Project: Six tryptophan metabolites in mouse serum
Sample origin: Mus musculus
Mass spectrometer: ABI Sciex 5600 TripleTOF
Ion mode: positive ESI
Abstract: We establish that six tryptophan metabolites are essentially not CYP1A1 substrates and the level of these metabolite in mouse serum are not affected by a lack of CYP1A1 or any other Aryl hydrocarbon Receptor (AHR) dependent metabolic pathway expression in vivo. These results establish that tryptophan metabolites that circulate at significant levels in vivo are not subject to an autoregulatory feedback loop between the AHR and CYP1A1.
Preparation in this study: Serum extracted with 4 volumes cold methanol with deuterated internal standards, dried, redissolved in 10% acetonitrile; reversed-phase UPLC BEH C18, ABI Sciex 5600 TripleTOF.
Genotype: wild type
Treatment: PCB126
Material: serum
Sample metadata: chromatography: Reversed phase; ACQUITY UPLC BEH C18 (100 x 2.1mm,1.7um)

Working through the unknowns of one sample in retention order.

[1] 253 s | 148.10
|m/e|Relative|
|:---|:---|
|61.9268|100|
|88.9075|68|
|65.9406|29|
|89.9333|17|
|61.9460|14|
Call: Likely inorganic or metal-containing ion. This scan alone may not settle the call. Estimated probability 0.78.

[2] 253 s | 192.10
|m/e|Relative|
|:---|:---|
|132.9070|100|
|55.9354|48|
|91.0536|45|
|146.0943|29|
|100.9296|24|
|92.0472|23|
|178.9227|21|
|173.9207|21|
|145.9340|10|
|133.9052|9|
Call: Likely inorganic or metal-containing ion. This scan alone may not settle the call. Estimated probability 0.78.

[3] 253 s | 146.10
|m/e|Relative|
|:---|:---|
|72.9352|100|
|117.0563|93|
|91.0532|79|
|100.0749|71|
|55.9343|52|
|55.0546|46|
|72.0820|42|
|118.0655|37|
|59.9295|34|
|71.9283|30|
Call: Likely inorganic or metal-containing ion. This scan alone may not settle the call. Estimated probability 0.78.

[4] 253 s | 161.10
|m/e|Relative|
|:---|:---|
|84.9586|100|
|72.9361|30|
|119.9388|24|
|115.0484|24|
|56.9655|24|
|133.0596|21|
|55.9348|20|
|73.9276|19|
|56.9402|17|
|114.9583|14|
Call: Likely inorganic or metal-containing ion. Estimated probability 0.80.

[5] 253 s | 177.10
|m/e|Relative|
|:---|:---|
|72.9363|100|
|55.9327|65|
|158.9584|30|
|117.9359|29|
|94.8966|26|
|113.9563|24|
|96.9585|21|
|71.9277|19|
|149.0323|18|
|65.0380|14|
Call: Likely inorganic or metal-containing ion. Estimated probability 0.80.

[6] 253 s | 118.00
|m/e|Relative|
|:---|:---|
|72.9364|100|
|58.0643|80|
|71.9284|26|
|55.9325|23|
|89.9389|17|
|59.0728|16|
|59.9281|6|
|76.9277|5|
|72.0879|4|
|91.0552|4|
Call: Likely inorganic or metal-containing ion. Estimated probability 0.80.

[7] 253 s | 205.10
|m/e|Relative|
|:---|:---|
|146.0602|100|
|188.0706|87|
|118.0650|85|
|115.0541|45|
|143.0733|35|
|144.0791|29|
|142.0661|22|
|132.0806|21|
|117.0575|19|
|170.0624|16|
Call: Likely inorganic or metal-containing ion. This scan alone may not settle the call. Estimated probability 0.78.

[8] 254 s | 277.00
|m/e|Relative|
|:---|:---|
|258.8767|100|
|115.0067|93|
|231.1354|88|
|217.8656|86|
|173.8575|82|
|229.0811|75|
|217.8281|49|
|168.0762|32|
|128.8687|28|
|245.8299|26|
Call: Likely inorganic or metal-containing ion. This scan alone may not settle the call. Estimated probability 0.78.

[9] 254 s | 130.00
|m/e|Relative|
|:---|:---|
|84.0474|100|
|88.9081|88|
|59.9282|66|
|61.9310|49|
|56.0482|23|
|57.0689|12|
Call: Likely inorganic or metal-containing ion. This scan alone may not settle the call. Estimated probability 0.78.

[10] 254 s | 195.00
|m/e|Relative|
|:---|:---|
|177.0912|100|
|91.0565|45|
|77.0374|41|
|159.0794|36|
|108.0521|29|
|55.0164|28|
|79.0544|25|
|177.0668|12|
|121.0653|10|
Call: Formula: undetermined. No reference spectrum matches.

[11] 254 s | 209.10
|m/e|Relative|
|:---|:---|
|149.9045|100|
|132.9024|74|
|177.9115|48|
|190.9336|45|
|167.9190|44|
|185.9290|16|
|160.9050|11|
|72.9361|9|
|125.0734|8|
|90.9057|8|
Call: Likely inorganic or metal-containing ion. Estimated probability 0.80.

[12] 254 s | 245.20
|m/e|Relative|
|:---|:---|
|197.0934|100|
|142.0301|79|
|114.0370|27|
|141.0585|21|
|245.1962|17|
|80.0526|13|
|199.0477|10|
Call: Likely inorganic or metal-containing ion. This scan alone may not settle the call. Estimated probability 0.78.

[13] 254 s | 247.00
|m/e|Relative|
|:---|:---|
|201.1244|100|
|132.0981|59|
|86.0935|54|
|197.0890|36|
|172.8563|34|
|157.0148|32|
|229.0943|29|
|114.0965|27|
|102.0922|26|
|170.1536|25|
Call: Formula: undetermined. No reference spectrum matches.

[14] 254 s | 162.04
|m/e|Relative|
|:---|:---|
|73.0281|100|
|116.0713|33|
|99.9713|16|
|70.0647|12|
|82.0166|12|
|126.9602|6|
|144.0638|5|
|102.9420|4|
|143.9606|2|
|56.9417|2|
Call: Formula: undetermined. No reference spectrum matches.

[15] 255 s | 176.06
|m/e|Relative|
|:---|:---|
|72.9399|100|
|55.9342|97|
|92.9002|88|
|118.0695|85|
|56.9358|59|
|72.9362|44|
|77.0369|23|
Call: Likely inorganic or metal-containing ion. This scan alone may not settle the call. Estimated probability 0.78.
